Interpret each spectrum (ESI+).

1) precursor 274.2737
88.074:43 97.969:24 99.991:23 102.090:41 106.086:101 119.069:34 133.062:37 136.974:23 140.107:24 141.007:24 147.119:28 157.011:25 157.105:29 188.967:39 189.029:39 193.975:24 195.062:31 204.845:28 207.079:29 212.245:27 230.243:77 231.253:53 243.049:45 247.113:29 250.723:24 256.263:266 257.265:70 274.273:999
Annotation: Ion formula C16H36NO2+; adduct and structure open. tR 4.1 min.

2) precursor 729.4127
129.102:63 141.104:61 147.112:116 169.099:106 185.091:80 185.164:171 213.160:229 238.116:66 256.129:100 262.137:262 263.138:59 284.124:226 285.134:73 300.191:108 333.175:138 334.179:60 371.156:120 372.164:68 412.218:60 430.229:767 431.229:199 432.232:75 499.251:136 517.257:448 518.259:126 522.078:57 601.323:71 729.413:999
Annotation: Likely formula C32H56N8O11 ([M+H]+, ion C32H57N8O11+). tR 1.0 min.
Peak formulas, by exact mass: 729.413 precursor; 517.257 C16H37N8O11+; 213.160 C11H21N2O2+; 185.164 C10H21N2O+; 147.112 C6H15N2O2+; 129.102 C6H13N2O+
Ranked candidates for C32H56N8O11 [M+H]+: CC(C)CC(NC(=O)C(N)C(C)C)C(=O)NC(CO)C(=O)N1CCCC1C(=O)NC(C)C(=O)NC(CC(=O)O)C(=O)NC(CCCCN)C(=O)O, p=30%; CCC(C)C(NC(=O)C(N)C(C)C)C(=O)NC(CO)C(=O)N1CCCC1C(=O)NC(C)C(=O)NC(CC(=O)O)C(=O)NC(CCCCN)C(=O)O (in silico), p=3%; none of these, p=67%

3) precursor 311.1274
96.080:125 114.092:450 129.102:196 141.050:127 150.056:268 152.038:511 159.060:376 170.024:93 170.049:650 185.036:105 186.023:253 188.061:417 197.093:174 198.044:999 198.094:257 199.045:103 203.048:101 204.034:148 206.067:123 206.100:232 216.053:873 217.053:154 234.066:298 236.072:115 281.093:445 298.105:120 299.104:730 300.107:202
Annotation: Small ions: 114.092 C6H12NO+, 96.080 C6H10N+. tR 0.9 min.

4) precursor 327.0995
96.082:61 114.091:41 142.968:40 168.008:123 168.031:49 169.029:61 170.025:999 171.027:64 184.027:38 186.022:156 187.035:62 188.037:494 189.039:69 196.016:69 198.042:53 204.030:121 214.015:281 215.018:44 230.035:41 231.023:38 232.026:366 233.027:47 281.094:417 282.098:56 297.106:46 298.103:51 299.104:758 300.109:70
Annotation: Neutral losses: CO to 299.104, CH2O2 to 281.094. tR 0.9 min.

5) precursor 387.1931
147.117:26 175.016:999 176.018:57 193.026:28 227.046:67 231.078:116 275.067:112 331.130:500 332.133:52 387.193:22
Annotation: Tentative composition C19H32O6P+. tR 4.8 min.
Peak formulas, by exact mass: 387.193 precursor; 331.130 C15H24O6P+ (loss of C4H8); 275.067 C11H16O6P+; 231.078 C10H16O4P+; 227.046 C10H12O4P+; 175.016 C6H8O4P+
Ranked candidates for C19H31O6P [M+H]+: CC(C)(C)c1ccc(OP2(=O)OCC(CO)(CO)CO2)c(C(C)(C)C)c1 (in silico), p=18%; none of these, p=82%

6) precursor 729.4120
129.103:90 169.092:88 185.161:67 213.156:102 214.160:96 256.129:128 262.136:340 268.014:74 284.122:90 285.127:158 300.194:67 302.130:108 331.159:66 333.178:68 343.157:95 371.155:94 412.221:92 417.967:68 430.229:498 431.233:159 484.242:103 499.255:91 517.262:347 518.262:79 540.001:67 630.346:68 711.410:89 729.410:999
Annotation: Likely formula C32H56N8O11 ([M+H]+, ion C32H57N8O11+). tR 0.9 min.
Peak formulas, by exact mass: 729.410 precursor; 630.346 C27H48N7O10+ (loss of C5H9NO); 499.255 C25H39O10+; 484.242 C21H34N5O8+; 262.136 C19H18O+•; 214.160 C15H20N+
Ranked candidates for C32H56N8O11 [M+H]+: CC(C)CC(NC(=O)C(N)C(C)C)C(=O)NC(CO)C(=O)N1CCCC1C(=O)NC(C)C(=O)NC(CC(=O)O)C(=O)NC(CCCCN)C(=O)O, p=30%; CCC(C)C(NC(=O)C(N)C(C)C)C(=O)NC(CO)C(=O)N1CCCC1C(=O)NC(C)C(=O)NC(CC(=O)O)C(=O)NC(CCCCN)C(=O)O (in silico), p=3%; none of these, p=67%

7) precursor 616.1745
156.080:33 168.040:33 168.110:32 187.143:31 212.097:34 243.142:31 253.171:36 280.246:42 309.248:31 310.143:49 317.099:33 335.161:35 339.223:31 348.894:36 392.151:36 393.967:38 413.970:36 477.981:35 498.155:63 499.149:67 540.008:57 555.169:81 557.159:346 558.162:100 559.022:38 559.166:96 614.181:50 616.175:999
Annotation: Small ions: 156.080 C11H10N+. tR 4.6 min.

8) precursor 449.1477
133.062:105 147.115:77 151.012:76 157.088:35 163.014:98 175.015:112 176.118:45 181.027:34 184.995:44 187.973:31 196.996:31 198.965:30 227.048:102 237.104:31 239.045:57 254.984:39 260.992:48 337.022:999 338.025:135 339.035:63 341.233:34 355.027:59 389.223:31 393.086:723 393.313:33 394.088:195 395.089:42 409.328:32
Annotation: Tentative composition C19H31O8P2+. A better scan would help confirm this. tR 4.1 min.
Peak formulas, by exact mass: 393.086 C15H23O8P2+ (loss of C4H8); 337.022 C11H15O8P2+; 260.992 C5H11O8P2+; 175.015 C6H8O4P+; 163.014 C5H8O4P+
Ranked candidates for C19H30O8P2 [M+H]+: CC(C)(C)c1ccc(OP2(=O)OCC3(COP(=O)(O)OC3)CO2)c(C(C)(C)C)c1, p=32%; none of these, p=68%

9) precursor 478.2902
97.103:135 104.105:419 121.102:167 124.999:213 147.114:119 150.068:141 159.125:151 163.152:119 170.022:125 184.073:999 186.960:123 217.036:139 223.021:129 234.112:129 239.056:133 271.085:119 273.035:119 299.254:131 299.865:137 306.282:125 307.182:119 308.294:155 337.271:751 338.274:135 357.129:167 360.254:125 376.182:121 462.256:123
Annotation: Tentative composition C23H45NO7P+. tR 5.5 min.

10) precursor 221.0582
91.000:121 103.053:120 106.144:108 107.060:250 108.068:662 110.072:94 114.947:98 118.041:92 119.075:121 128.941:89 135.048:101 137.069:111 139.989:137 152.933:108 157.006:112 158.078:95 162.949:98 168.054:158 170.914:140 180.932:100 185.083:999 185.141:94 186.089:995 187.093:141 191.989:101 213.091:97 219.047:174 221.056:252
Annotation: Likely formula C10H9ClN4 ([M+H]+, ion C10H10ClN4+). tR 0.5 min.
Peak formulas, by exact mass: 221.056 precursor; 186.089 C10H10N4+•; 185.083 C10H9N4+ (loss of HCl); 139.989 C4HClN4+•; 108.068 C6H8N2+•; 107.060 C6H7N2+

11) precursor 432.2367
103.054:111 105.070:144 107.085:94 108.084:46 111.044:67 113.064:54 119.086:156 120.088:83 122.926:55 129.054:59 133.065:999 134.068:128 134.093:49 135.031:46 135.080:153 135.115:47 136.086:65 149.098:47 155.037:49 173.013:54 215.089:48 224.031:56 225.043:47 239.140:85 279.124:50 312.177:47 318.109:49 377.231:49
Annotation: Likely formula C24H30O6 ([M+NH4]+, ion C24H34NO6+). A better scan would help confirm this. tR 4.7 min.
Peak formulas, by exact mass: 377.231 C22H33O5+ (loss of C2HNO); 135.080 C9H11O+; 133.065 C9H9O+; 129.054 C6H9O3+; 119.086 C9H11+; 111.044 C6H7O2+; 107.085 C8H11+; 105.070 C8H9+; 103.054 C8H7+
Ranked candidates for C24H30O6 [M+NH4]+: Dimethyldibenzylidene sorbitol, Cc1ccc(C2OC3COC(c4ccc(C)c(C)c4)OC3C(C(O)CO)O2)cc1C, p=20%; Cc1ccc(C2OCC(C(O)C(O)C3COC(c4ccc(C)c(C)c4)O3)O2)cc1C, p=6%; CCc1ccc(C2OC3COC(c4ccc(CC)cc4)OC3C(C(O)CO)O2)cc1, p=6%; Cc1cc(C)cc(C2OC3COC(c4cc(C)cc(C)c4)OC3C(C(O)CO)O2)c1, p=5%; none of these, p=63%

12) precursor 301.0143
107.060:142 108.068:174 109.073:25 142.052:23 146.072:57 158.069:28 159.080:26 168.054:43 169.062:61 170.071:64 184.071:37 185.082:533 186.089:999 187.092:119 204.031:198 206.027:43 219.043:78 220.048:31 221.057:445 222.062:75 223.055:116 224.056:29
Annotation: Neutral losses: SO3 to 221.057. Ranked ion formulas (unconfirmed): C10H10ClN4O3S+ 0.10. tR 0.6 min.

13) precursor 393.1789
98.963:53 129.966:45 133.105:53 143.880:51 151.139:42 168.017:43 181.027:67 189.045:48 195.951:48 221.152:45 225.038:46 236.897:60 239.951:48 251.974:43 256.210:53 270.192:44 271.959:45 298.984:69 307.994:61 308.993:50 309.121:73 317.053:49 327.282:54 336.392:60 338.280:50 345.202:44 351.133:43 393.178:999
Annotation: Tentative composition C21H26N2NaO4+. Another ion of the same compound would help confirm this. tR 5.5 min.

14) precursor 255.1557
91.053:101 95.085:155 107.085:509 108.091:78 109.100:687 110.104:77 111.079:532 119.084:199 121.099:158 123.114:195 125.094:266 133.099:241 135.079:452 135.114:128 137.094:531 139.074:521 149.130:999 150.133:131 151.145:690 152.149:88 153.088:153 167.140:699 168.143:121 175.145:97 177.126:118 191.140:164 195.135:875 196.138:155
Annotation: Tentative composition C12H24NaO4+. A better scan would help confirm this. tR 4.0 min.
Peak formulas, by exact mass: 195.135 C10H20NaO2+ (loss of C2H4O2); 191.140 C11H20NaO+ (loss of CH2O2 + H2O); 177.126 C12H17O+ (loss of H7NaO3); 167.140 C9H20NaO+ (loss of C3H4O3); 153.088 C7H14NaO2+; 139.074 C6H12NaO2+; 137.094 C7H14NaO+; 135.079 C7H12NaO+; 125.094 C6H14NaO+; 111.079 C5H12NaO+; 109.100 C8H13+; 107.085 C8H11+; 95.085 C7H11+; 91.053 C7H7+

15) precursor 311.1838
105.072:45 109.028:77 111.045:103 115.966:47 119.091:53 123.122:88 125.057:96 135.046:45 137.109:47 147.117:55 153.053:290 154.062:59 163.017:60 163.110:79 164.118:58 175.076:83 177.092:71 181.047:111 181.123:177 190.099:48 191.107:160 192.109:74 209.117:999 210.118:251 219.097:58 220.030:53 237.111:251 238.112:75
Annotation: Likely formula C17H26O5 ([M+H]+, ion C17H27O5+). A better scan would help confirm this. tR 4.4 min.
Peak formulas, by exact mass: 237.111 C13H17O4+ (loss of C4H10O); 209.117 C12H17O3+; 191.107 C12H15O2+; 181.123 C11H17O2+; 147.117 C11H15+; 111.045 C6H7O2+; 109.028 C6H5O2+

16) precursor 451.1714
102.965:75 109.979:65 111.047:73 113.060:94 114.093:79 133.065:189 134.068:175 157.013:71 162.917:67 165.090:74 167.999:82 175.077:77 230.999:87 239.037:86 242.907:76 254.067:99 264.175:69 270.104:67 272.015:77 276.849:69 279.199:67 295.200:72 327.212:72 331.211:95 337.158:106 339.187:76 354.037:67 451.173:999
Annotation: Tentative composition C24H28NaO7+. Another ion of the same compound would help confirm this. tR 4.2 min.

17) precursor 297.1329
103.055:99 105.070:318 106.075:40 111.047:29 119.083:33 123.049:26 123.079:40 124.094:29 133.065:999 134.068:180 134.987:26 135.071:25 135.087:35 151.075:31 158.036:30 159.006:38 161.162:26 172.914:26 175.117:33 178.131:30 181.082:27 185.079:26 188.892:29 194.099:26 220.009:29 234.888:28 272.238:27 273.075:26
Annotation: Likely formula C15H20O6 ([M+H]+, ion C15H21O6+). A better scan would help confirm this. tR 4.5 min.
Peak formulas, by exact mass: 133.065 C9H9O+; 105.070 C8H9+; 103.055 C8H7+

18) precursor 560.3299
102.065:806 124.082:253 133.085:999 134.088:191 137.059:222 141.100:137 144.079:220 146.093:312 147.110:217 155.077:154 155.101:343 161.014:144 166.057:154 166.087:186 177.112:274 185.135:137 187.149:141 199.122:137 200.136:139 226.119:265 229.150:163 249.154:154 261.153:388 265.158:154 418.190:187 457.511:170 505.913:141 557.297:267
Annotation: Small ions: 166.087 C9H12NO2+, 102.065 C3H8N3O+. tR 2.9 min.

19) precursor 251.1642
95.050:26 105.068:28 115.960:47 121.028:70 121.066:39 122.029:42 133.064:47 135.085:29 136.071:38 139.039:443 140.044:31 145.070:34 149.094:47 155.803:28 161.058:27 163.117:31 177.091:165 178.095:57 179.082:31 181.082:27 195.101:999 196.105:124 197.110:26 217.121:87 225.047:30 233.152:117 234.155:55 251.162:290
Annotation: Tentatively 3,5-Di-Tert-Butyl-4-Hydroxybenzoic Acid, CC(C)(C)c1cc(C(=O)O)cc(C(C)(C)C)c1O (C15H22O3, [M+H]+). Class: Benzene and substituted derivatives. tR 5.1 min.
Peak formulas, by exact mass: 251.162 precursor; 233.152 C15H21O2+ (loss of H2O); 217.121 C14H17O2+ (loss of CH6O); 195.101 C11H15O3+ (loss of C4H8); 177.091 C11H13O2+ (loss of C4H10O); 139.039 C7H7O3+; 133.064 C9H9O+; 121.028 C7H5O2+
Ranked candidates for C15H22O3 [M+H]+: 3,5-Di-Tert-Butyl-4-Hydroxybenzoic Acid, CC(C)(C)c1cc(C(=O)O)cc(C(C)(C)C)c1O, p=70%; none of these, p=30%

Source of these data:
Organism or sample type: Homo sapiens
Mass spectrometer: maXis
Run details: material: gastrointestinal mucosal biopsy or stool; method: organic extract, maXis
Project: Human dataset
Accession: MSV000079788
